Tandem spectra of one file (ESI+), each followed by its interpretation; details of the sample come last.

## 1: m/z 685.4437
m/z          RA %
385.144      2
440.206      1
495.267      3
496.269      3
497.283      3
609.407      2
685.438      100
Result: [M+Na]+ of C42H63O4P, probably Tris(2,4-di-tert-butylphenyl)phosphate, CC(C)(C)c1ccc(OP(=O)(Oc2ccc(C(C)(C)C)cc2C(C)(C)C)Oc2ccc(C(C)(C)C)cc2C(C)(C)C)c(C(C)(C)C)c1. This ion alone may not settle the call. It comes off at 503 s.

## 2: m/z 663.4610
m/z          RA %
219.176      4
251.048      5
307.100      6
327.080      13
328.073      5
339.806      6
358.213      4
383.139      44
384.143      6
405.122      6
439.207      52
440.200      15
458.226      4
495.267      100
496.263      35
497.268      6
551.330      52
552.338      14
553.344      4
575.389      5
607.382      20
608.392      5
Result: Best ion formula, uncertain: C42H64O4P+. A better scan would help confirm this. It comes off at 509 s.
Structure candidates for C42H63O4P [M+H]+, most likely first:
- Tris(2,4-di-tert-butylphenyl)phosphate, CC(C)(C)c1ccc(OP(=O)(Oc2ccc(C(C)(C)C)cc2C(C)(C)C)Oc2ccc(C(C)(C)C)cc2C(C)(C)C)c(C(C)(C)C)c1 0.27
- other 0.73
Annotated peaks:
- 383.139: C22H24O4P+
- 439.207: C26H32O4P+
- 495.267: C30H40O4P+
- 551.330: C34H48O4P+

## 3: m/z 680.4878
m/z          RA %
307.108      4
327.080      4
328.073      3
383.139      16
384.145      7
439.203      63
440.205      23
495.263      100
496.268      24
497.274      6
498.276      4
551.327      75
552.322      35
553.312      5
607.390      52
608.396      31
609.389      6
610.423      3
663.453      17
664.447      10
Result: Best ion formula, uncertain: C42H67NO4P+. Likely class: Organic phosphoric acids and derivatives. It comes off at 507 s.
Annotated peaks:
- 383.139: C22H24O4P+
- 439.203: C26H32O4P+
- 495.263: C30H40O4P+
- 551.327: C34H48O4P+
- 552.322: C33H47NO4P+
- 607.390: C38H56O4P+ (loss of C4H11N)
- 663.453: C42H64O4P+ (loss of NH3)
- 664.447: C41H63NO4P+ (loss of CH4)

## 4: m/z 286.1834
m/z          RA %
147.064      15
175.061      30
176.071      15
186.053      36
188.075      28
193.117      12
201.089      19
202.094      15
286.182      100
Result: Best ion formula, uncertain: C18H24NO2+. A better scan would help confirm this. It comes off at 474 s.
Structure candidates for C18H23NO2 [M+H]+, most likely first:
- 1-hydroxy-2-(non-1-en-1-yl)quinolin-4-one, CCCCCCCC=Cc1cc(=O)c2ccccc2n1O 0.09
- CCCCCC=CCc1c(C)c(O)c2ccccc2[n+]1[O-] 0.03
- 1-hydroxy-2-[(E)-non-2-enyl]quinolin-4-one, CCCCCCC=CCc1cc(=O)c2ccccc2n1O 0.03
- other 0.85
Annotated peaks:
- 176.071: C10H10NO2+
- 186.053: C11H8NO2+
- 201.089: C13H13O2+ (loss of C5H11N)
- 286.182: C18H24NO2+ precursor

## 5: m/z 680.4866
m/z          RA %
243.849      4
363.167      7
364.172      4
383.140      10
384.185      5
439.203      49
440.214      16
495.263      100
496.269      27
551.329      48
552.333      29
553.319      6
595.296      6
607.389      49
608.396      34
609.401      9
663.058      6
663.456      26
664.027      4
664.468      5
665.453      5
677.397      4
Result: [M+NH4]+ of C42H63O4P, probably Tris(2,4-di-tert-butylphenyl)phosphate, CC(C)(C)c1ccc(OP(=O)(Oc2ccc(C(C)(C)C)cc2C(C)(C)C)Oc2ccc(C(C)(C)C)cc2C(C)(C)C)c(C(C)(C)C)c1. Likely class: Organic phosphoric acids and derivatives. It comes off at 505 s.
Structure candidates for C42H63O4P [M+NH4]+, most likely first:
- Tris(2,4-di-tert-butylphenyl)phosphate, CC(C)(C)c1ccc(OP(=O)(Oc2ccc(C(C)(C)C)cc2C(C)(C)C)Oc2ccc(C(C)(C)C)cc2C(C)(C)C)c(C(C)(C)C)c1 0.78
- other 0.22
Annotated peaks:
- 383.140: C22H24O4P+
- 439.203: C26H32O4P+
- 495.263: C30H40O4P+
- 551.329: C34H48O4P+
- 607.389: C38H56O4P+ (loss of C4H11N)
- 663.456: C42H64O4P+ (loss of NH3)

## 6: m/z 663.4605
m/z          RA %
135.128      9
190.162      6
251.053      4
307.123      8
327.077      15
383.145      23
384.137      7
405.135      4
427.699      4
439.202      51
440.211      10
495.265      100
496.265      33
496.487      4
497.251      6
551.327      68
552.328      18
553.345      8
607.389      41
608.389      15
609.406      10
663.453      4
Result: [M+H]+ of C42H63O4P, probably Tris(2,4-di-tert-butylphenyl)phosphate, CC(C)(C)c1ccc(OP(=O)(Oc2ccc(C(C)(C)C)cc2C(C)(C)C)Oc2ccc(C(C)(C)C)cc2C(C)(C)C)c(C(C)(C)C)c1. Likely class: Organic phosphoric acids and derivatives. It comes off at 515 s.
Structure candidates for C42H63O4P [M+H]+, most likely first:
- Tris(2,4-di-tert-butylphenyl)phosphate, CC(C)(C)c1ccc(OP(=O)(Oc2ccc(C(C)(C)C)cc2C(C)(C)C)Oc2ccc(C(C)(C)C)cc2C(C)(C)C)c(C(C)(C)C)c1 0.82
- other 0.18
Annotated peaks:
- 439.202: C26H32O4P+
- 495.265: C30H40O4P+
- 551.327: C34H48O4P+
- 553.345: C34H50O4P+
- 607.389: C38H56O4P+ (loss of C4H8)
- 609.406: C38H58O4P+ (loss of C4H6)
- 663.453: C42H64O4P+ precursor

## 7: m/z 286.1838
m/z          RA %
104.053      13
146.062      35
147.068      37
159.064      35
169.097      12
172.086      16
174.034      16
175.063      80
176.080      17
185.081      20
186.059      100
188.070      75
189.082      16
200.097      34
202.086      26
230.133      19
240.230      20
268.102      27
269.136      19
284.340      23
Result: Best ion formula, uncertain: C18H24NO2+. A better scan would help confirm this. It comes off at 461 s.

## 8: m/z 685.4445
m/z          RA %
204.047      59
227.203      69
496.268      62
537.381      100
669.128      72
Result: Best ion formula, uncertain: C42H63NaO4P+. This ion alone may not settle the call. It comes off at 517 s.

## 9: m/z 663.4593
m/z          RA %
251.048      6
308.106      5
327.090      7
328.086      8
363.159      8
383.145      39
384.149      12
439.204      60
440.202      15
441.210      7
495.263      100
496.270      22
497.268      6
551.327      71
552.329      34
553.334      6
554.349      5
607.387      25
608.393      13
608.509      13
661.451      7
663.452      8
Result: Best ion formula, uncertain: C42H64O4P+. A better scan would help confirm this. It comes off at 505 s.
Structure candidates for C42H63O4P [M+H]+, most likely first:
- Tris(2,4-di-tert-butylphenyl)phosphate, CC(C)(C)c1ccc(OP(=O)(Oc2ccc(C(C)(C)C)cc2C(C)(C)C)Oc2ccc(C(C)(C)C)cc2C(C)(C)C)c(C(C)(C)C)c1 0.29
- tris(2,6-ditert-butylphenyl) phosphate, CC(C)(C)c1cccc(C(C)(C)C)c1OP(=O)(Oc1c(C(C)(C)C)cccc1C(C)(C)C)Oc1c(C(C)(C)C)cccc1C(C)(C)C 0.03
- other 0.68
Annotated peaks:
- 383.145: C22H24O4P+
- 439.204: C26H32O4P+
- 495.263: C30H40O4P+
- 551.327: C34H48O4P+
- 607.387: C38H56O4P+ (loss of C4H8)

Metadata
Organism: Pseudomonas aeruginosa
Acquired on: microTOF LC
Strain: PA14
Extract: ethyl acetate/methanol
Genotype: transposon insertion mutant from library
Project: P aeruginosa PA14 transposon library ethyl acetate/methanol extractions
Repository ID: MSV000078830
